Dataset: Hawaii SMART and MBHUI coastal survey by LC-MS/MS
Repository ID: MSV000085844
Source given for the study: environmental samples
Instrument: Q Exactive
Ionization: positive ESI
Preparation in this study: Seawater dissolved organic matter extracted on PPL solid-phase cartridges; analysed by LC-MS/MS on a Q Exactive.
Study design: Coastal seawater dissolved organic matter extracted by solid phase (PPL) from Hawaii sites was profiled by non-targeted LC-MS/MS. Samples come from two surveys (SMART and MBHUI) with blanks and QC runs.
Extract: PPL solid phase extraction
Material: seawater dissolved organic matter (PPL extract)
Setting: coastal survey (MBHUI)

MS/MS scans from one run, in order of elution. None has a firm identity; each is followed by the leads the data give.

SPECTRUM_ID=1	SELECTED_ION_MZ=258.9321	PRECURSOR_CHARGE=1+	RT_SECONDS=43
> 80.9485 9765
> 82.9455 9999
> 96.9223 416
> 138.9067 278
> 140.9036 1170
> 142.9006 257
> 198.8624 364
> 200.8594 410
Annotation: Reads as inorganic or metal-containing ion. (p = 0.80)

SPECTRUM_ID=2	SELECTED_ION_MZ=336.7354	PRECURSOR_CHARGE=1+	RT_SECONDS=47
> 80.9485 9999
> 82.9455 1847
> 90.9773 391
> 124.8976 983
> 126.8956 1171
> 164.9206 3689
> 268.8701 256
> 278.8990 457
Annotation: Reads as inorganic or metal-containing ion. (p = 0.80)

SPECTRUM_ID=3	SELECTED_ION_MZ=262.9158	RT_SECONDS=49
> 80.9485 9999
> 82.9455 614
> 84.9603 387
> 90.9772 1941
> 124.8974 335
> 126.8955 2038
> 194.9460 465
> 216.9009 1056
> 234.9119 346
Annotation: Reads as inorganic or metal-containing ion. (p = 0.80)

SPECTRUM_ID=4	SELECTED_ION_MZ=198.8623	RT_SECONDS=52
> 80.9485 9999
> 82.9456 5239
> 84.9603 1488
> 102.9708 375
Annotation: Reads as inorganic or metal-containing ion. (p = 0.80)

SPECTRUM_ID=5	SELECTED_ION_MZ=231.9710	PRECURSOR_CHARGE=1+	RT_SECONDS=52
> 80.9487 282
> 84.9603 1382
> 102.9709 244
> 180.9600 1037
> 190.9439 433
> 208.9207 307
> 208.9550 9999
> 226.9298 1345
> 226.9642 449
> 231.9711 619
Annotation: Reads as inorganic or metal-containing ion. (p = 0.80)

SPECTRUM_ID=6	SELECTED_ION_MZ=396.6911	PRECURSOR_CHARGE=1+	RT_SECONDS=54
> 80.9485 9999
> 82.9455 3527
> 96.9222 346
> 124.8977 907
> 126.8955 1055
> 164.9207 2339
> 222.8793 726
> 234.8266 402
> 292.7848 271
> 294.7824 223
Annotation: Reads as inorganic or metal-containing ion. (p = 0.80)

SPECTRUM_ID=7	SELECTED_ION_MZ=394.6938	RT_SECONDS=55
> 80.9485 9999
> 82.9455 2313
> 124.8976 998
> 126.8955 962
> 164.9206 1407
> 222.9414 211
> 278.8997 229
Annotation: Reads as inorganic or metal-containing ion. (p = 0.80)

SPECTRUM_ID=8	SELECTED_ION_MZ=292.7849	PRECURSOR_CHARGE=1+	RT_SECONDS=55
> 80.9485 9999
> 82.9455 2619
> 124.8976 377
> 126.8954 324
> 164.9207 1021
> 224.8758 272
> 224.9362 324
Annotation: Reads as inorganic or metal-containing ion. (p = 0.80)

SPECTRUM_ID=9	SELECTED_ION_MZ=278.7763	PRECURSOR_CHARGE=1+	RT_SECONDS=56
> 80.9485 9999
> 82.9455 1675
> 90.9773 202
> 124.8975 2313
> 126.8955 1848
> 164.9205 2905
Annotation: Reads as inorganic or metal-containing ion. (p = 0.65)

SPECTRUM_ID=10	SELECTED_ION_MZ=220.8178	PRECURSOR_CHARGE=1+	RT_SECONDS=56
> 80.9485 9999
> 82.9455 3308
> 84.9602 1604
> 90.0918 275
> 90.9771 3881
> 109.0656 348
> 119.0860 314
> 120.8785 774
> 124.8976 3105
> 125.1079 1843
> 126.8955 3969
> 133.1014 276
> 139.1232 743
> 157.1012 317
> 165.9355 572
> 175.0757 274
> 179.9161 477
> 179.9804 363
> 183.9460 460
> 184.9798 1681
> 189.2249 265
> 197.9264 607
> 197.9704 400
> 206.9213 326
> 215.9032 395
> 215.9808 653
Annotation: Reads as inorganic or metal-containing ion. (p = 0.65)

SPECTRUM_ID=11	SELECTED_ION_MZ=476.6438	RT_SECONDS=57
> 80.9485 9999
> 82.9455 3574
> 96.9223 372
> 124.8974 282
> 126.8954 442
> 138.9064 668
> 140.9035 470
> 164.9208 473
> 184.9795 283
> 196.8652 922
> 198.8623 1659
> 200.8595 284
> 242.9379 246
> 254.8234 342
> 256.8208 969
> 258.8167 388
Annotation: Reads as inorganic or metal-containing ion. (p = 0.80)

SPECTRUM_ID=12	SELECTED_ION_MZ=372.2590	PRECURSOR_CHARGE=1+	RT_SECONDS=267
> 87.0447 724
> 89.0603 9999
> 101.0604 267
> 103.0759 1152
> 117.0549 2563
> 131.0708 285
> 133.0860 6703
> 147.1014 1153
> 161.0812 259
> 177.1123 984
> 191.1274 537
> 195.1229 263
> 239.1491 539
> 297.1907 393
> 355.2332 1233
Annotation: C16H38NO8+; most likely C16H34O8 as [M+NH4]+. No structure assigned. (p = 0.89).
Peaks:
  87.0447: C4H7O2+
  89.0603: C4H9O2+
  103.0759: C5H11O2+
  117.0549: C5H9O3+
  133.0860: C6H13O3+
  147.1014: C7H15O3+
  177.1123: C8H17O4+
  239.1491: C10H23O6+
  355.2332: C16H35O8+ (loss of NH3)

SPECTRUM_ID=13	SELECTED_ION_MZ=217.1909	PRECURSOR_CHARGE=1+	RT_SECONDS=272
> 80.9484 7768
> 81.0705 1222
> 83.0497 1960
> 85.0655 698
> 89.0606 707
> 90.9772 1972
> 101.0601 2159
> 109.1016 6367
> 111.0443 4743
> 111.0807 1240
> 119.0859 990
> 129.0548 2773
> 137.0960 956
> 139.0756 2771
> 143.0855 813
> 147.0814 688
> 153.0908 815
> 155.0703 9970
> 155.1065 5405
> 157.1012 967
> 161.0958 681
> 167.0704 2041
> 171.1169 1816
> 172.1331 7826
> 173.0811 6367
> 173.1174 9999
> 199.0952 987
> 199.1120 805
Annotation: Possibly a dimer of the ion at 109.1016. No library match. No confident formula. Precursor loses C2H7N to 172.1331. Small ions: 101.0601 C5H9O2+, 89.0606 C4H9O2+, 85.0655 C5H9O+.

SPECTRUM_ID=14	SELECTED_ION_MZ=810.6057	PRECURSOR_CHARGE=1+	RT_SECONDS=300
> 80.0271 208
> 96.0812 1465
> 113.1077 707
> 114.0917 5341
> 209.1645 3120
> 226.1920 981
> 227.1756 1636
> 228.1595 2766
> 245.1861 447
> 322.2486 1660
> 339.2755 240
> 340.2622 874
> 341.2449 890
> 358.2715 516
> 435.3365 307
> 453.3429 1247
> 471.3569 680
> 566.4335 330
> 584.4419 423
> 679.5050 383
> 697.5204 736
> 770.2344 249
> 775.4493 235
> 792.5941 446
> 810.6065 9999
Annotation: C42H80N7O8+; most likely C42H79N7O8 as [M+H]+. No structure assigned. (p = 0.75).
Structure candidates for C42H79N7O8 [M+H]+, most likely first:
  NCCCCCC(=O)NCCCCCC(=O)NCCCCCC(=O)NCCCCCC(=O)NCCCCCC(=O)NCCCCCC(=O)NCCCCCC(=O)O (in silico) (0.17)
  other (0.83)
Peaks:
  96.0812: C6H10N+
  113.1077: C6H13N2+
  114.0917: C6H12NO+
  209.1645: C10H19N5+•
  226.1920: C12H24N3O+
  227.1756: C12H23N2O2+
  228.1595: C12H22NO3+
  245.1861: C12H25N2O3+
  322.2486: C16H30N6O+•
  453.3429: C23H49O8+
  810.6065: precursor

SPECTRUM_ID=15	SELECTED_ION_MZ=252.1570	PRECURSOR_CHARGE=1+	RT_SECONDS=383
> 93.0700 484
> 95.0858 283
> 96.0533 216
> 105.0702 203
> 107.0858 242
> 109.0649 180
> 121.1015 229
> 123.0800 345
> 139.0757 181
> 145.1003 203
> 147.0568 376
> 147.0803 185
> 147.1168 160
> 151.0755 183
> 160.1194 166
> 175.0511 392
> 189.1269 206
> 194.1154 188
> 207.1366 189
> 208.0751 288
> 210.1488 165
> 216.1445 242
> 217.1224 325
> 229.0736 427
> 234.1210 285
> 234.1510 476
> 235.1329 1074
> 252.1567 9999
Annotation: The ion is C12H23NNaO3+. Another ion of the same compound would help confirm this.

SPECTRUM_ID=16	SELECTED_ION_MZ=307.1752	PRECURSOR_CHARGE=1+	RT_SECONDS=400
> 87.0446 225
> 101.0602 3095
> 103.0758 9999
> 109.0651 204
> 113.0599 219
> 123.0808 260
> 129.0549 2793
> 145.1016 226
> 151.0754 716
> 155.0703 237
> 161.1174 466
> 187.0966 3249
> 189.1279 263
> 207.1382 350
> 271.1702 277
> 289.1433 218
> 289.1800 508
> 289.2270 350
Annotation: C14H27O7+; most likely C14H26O7 as [M+H]+. No structure assigned. (p = 0.79).
Peaks:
  101.0602: C5H9O2+
  103.0758: C5H11O2+
  129.0549: C6H9O3+
  151.0754: C9H11O2+
  161.1174: C8H17O3+
  187.0966: C9H15O4+

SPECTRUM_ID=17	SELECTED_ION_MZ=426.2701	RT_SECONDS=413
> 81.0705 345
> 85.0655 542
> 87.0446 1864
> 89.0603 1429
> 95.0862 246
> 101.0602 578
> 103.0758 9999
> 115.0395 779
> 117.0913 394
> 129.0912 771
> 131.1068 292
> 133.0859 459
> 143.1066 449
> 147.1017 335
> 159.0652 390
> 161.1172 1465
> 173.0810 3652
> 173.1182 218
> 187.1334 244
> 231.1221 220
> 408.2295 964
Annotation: Tentative composition C19H40NO9+. The call may need more than this one scan. (p = 0.60).
Peaks:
  85.0655: C5H9O+
  87.0446: C4H7O2+
  89.0603: C4H9O2+
  101.0602: C5H9O2+
  103.0758: C5H11O2+
  115.0395: C5H7O3+
  129.0912: C7H13O2+
  133.0859: C6H13O3+
  143.1066: C8H15O2+
  161.1172: C8H17O3+
  173.0810: C8H13O4+

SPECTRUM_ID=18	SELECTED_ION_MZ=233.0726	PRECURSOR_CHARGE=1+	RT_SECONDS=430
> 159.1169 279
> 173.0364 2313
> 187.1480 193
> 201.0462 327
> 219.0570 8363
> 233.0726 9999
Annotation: Tentatively [methoxy(phenyl)phosphoryl]benzene, COP(=O)(c1ccccc1)c1ccccc1 (C13H13O2P, [M+H]+). (p = 0.65).
Structure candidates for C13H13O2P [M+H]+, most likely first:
  [methoxy(phenyl)phosphoryl]benzene, COP(=O)(c1ccccc1)c1ccccc1 (0.65)
  other (0.35)
Peaks:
  219.0570: C12H12O2P+ (loss of CH2)
  233.0726: precursor

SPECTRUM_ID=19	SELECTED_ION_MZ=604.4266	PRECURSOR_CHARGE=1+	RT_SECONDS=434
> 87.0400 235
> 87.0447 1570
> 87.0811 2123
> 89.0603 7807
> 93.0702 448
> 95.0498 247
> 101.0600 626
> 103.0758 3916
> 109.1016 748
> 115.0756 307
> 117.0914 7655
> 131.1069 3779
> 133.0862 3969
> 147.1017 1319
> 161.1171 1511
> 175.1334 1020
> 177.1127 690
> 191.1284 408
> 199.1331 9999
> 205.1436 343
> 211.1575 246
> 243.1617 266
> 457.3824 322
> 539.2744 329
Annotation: Tentative composition C28H62NO12+. The call may need more than this one scan. (p = 0.70).
Peaks:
  87.0447: C4H7O2+
  87.0811: C5H11O+
  89.0603: C4H9O2+
  93.0702: C7H9+
  101.0600: C5H9O2+
  103.0758: C5H11O2+
  109.1016: C8H13+
  117.0914: C6H13O2+
  131.1069: C7H15O2+
  133.0862: C6H13O3+
  147.1017: C7H15O3+
  161.1171: C8H17O3+
  175.1334: C9H19O3+
  177.1127: C8H17O4+
  191.1284: C9H19O4+
  199.1331: C11H19O3+
